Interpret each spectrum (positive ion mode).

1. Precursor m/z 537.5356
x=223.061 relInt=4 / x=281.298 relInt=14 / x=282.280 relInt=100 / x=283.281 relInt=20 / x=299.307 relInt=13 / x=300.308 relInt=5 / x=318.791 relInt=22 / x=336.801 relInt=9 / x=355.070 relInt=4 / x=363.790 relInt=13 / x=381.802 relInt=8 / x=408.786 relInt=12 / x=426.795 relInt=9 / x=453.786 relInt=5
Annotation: [M+H]+ of C34H68N2O2; a weak lead is N-[2-(hexadecanoylamino)ethyl]hexadecanamide, CCCCCCCCCCCCCCCC(=O)NCCNC(=O)CCCCCCCCCCCCCCC or something close to it. Confidence 0.64. Retention time: 10.7 min.
Assigned peaks: 282.280 C18H36NO+
Candidates for C34H68N2O2 [M+H]+, with the chance of each: 64% N-[2-(hexadecanoylamino)ethyl]hexadecanamide, CCCCCCCCCCCCCCCC(=O)NCCNC(=O)CCCCCCCCCCCCCCC; 36% other

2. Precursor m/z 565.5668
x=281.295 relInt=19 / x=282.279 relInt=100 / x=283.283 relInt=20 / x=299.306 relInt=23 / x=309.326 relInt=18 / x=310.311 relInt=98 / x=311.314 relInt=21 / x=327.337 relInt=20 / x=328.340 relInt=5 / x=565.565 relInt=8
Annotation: Likely N-[2-(hexadecanoylamino)ethyl]octadecanamide, CCCCCCCCCCCCCCCCCC(=O)NCCNC(=O)CCCCCCCCCCCCCCC or a close isomer (C36H72N2O2, [M+H]+). Confidence 0.73. Retention time: 10.0 min.
Assigned peaks: 281.295 C18H37N2+; 282.279 C18H36NO+; 299.306 C18H39N2O+; 309.326 C20H41N2+; 310.311 C20H40NO+; 327.337 C20H43N2O+; 565.565 C36H73N2O2+ (precursor)
Candidates for C36H72N2O2 [M+H]+, with the chance of each: 73% N-[2-(hexadecanoylamino)ethyl]octadecanamide, CCCCCCCCCCCCCCCCCC(=O)NCCNC(=O)CCCCCCCCCCCCCCC; 27% other

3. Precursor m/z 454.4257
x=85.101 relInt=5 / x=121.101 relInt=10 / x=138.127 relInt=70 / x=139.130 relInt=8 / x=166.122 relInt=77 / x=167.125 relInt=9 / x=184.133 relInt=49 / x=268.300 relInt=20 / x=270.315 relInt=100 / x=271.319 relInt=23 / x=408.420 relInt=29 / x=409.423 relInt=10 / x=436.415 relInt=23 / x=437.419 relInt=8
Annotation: [M+H]+ of C28H55NO3; a weak lead is 10-(octadecylamino)-10-oxodecanoic acid, CCCCCCCCCCCCCCCCCCNC(=O)CCCCCCCCC(=O)O or something close to it. Likely class: Fatty Acyls. Confidence 0.69. Retention time: 9.3 min.
Assigned peaks: 85.101 C6H13+; 121.101 C9H13+; 138.127 C9H16N+; 166.122 C10H16NO+; 184.133 C10H18NO2+; 268.300 C18H38N+; 270.315 C18H40N+; 408.420 C27H54NO+ (loss of CH2O2); 436.415 C28H54NO2+ (loss of H2O)
Candidates for C28H55NO3 [M+H]+, with the chance of each: 69% 10-(octadecylamino)-10-oxodecanoic acid, CCCCCCCCCCCCCCCCCCNC(=O)CCCCCCCCC(=O)O; 31% other

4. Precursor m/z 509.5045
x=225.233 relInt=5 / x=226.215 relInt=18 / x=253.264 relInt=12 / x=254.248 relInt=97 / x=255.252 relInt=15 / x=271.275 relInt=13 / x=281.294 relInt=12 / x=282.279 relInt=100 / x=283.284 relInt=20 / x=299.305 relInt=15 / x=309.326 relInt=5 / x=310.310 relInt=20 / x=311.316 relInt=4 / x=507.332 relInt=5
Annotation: [M+H]+ of C32H64N2O2; a weak lead is N-[2-(tetradecanoylamino)ethyl]hexadecanamide, CCCCCCCCCCCCCCCC(=O)NCCNC(=O)CCCCCCCCCCCCC or something close to it. Confidence 0.50. Retention time: 10.7 min.
Assigned peaks: 225.233 C14H29N2+; 226.215 C14H28NO+; 253.264 C16H33N2+; 254.248 C16H32NO+; 281.294 C18H37N2+; 282.279 C18H36NO+; 299.305 C18H39N2O+; 309.326 C20H41N2+; 310.310 C20H40NO+
Candidates for C32H64N2O2 [M+H]+, with the chance of each: 50% N-[2-(tetradecanoylamino)ethyl]hexadecanamide, CCCCCCCCCCCCCCCC(=O)NCCNC(=O)CCCCCCCCCCCCC; 50% other

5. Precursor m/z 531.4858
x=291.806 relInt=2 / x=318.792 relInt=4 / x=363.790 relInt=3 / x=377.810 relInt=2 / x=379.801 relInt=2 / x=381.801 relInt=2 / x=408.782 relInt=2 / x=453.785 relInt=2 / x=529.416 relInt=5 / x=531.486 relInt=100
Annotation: Composition C32H64N2NaO2+; not identified further. Another ion of the same compound would help confirm this. Retention time: 10.7 min.

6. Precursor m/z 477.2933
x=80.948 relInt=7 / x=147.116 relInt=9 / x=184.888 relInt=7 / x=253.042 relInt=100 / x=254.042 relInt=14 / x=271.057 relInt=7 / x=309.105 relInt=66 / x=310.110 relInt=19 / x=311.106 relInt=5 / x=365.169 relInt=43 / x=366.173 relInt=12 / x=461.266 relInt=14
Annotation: Candidate ion formulas, none certain: C24H42N2NaO6+ 0.20. Low-mass fragments fit 147.116 C11H15+. Retention time: 9.8 min.

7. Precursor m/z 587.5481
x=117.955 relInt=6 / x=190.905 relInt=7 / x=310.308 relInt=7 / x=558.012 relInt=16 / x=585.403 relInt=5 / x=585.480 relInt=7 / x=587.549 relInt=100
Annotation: Composition C36H72N2NaO2+; not identified further. Another ion of the same compound would help confirm this. Retention time: 10.6 min.

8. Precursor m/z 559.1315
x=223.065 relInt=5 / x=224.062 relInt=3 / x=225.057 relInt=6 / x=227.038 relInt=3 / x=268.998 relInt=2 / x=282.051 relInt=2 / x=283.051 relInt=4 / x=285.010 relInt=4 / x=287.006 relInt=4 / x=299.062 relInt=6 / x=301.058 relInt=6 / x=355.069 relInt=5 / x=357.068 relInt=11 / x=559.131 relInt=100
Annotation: Likely siloxane background ion. A better scan would help confirm this. Confidence 0.93. Retention time: 8.5 min.

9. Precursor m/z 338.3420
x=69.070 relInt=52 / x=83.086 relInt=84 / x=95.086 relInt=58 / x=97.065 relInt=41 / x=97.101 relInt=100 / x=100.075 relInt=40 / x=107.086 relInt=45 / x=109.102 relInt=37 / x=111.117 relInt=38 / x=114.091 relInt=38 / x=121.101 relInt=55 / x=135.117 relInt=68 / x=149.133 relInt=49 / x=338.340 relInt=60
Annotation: Ion C22H44NO+, likely [M+H]+ of C22H43NO; structure open. Confidence 0.96. Retention time: 9.3 min.
Assigned peaks: 69.070 C5H9+; 83.086 C6H11+; 95.086 C7H11+; 97.065 C6H9O+; 97.101 C7H13+; 100.075 C5H10NO+; 107.086 C8H11+; 109.102 C8H13+; 111.117 C8H15+; 114.091 C6H12NO+; 121.101 C9H13+; 135.117 C10H15+; 149.133 C11H17+; 338.340 C22H44NO+ (precursor)

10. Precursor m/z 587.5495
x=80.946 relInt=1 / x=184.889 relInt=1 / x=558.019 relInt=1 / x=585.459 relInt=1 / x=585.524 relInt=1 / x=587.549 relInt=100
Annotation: Composition C36H72N2NaO2+; not identified further. Another ion of the same compound would help confirm this. Retention time: 10.0 min.

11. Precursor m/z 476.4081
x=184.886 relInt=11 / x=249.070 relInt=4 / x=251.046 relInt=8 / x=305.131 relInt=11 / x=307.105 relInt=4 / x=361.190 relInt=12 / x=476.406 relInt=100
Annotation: Composition C28H55NNaO3+; not identified further. Another ion of the same compound would help confirm this. Retention time: 9.3 min.

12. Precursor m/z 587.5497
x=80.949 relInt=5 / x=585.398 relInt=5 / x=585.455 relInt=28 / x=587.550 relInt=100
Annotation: Likely inorganic or metal-containing ion. A better scan would help confirm this. Confidence 0.78. Retention time: 11.1 min.

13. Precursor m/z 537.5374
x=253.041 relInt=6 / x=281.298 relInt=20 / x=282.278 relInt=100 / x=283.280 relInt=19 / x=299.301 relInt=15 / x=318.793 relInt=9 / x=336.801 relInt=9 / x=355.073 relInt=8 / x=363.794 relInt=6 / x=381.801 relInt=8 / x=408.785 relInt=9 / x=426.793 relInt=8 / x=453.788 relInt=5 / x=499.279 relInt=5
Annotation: [M+H]+ of C34H68N2O2; a weak lead is N-[2-(hexadecanoylamino)ethyl]hexadecanamide, CCCCCCCCCCCCCCCC(=O)NCCNC(=O)CCCCCCCCCCCCCCC or something close to it. A better scan would help confirm this. Confidence 0.63. Retention time: 10.1 min.
Assigned peaks: 282.278 C18H36NO+
Candidates for C34H68N2O2 [M+H]+, with the chance of each: 63% N-[2-(hexadecanoylamino)ethyl]hexadecanamide, CCCCCCCCCCCCCCCC(=O)NCCNC(=O)CCCCCCCCCCCCCCC; 37% other

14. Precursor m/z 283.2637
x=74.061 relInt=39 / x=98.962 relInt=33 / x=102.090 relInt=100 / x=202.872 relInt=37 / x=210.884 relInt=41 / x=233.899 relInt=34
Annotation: Ion formula probably C18H35O2+. Much of the strong signal is not assigned to this ion. Retention time: 8.6 min.

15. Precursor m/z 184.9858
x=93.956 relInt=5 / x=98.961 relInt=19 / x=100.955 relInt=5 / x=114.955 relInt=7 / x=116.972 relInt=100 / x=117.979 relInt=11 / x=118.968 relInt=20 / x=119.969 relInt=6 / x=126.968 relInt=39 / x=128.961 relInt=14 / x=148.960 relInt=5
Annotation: Likely inorganic or metal-containing ion. Confidence 0.80. Retention time: 11.2 min.

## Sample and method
Source: Acinonyx jubatus
Mass spectrometer: maXis
Run details: health: unhealthy (liver necrosis syndrome or other condition); material: feces; treatment: Special Beef diet
Project: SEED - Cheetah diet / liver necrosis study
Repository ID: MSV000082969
